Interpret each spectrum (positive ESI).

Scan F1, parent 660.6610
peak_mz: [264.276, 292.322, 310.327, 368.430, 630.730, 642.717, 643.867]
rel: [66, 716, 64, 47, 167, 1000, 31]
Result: Composition C44H86NO2+; not identified further. This scan alone may not settle the call. Much of the strong signal is not assigned to this ion. Retention 3788 s.

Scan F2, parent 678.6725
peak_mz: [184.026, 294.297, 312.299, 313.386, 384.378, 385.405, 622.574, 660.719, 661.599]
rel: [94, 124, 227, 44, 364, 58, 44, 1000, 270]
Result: Best ion formula, uncertain: C44H88NO3+. This scan alone may not settle the call. Retention 3790 s.

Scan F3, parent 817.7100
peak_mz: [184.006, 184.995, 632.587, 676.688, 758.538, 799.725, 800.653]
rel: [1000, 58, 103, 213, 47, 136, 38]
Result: Composition C47H98N2O6P+; not identified further. Retention 3791 s.

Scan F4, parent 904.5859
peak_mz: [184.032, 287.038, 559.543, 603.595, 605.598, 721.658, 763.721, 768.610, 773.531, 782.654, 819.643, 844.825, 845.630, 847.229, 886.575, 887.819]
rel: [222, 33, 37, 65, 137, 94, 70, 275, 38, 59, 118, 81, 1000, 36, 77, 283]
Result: Best ion formula, uncertain: C47H87NO13P+. Retention 3800 s.

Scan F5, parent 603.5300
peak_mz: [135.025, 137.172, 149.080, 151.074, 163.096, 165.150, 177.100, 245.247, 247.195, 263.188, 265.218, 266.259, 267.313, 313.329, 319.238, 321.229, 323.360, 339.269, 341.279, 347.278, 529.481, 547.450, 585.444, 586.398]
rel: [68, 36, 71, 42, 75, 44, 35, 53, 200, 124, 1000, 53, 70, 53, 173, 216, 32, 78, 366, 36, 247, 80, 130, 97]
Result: Best ion formula, uncertain: C39H71O4+. This scan alone may not settle the call. Retention 3808 s.

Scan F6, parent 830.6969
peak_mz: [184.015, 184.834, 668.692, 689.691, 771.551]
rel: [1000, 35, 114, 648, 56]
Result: Likely the lipid PE O-43:1 (C48H96NO7P, [M+H]+). This scan alone may not settle the call. (p = 0.73). Retention 3816 s.
Assigned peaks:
  m/z 184.015 C7H7NO3P+

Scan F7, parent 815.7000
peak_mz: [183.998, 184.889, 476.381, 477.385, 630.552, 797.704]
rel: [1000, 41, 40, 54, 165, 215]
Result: Best ion formula, uncertain: C47H96N2O6P+. This scan alone may not settle the call. Much of the strong signal is not assigned to this ion. Retention 3817 s.

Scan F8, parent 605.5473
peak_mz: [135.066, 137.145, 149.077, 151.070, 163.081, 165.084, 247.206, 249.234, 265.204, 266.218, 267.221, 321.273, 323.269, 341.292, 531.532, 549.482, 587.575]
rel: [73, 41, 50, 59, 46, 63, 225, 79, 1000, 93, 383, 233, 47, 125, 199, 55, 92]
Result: Composition C39H73O4+; not identified further. This scan alone may not settle the call. Retention 3819 s.

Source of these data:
Source: Homo sapiens
MS platform: LTQ Orbitrap Velos
Preparation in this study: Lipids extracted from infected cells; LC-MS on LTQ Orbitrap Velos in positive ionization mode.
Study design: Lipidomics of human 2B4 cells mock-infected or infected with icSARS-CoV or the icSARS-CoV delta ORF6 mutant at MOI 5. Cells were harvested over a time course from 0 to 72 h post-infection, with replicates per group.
Treatment: icSARS-CoV delta ORF6 mutant infection
Material: cells
Time: 60 h post-infection
Method: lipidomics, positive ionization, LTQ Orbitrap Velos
Dose: MOI 5
Strain: 2B4
Project: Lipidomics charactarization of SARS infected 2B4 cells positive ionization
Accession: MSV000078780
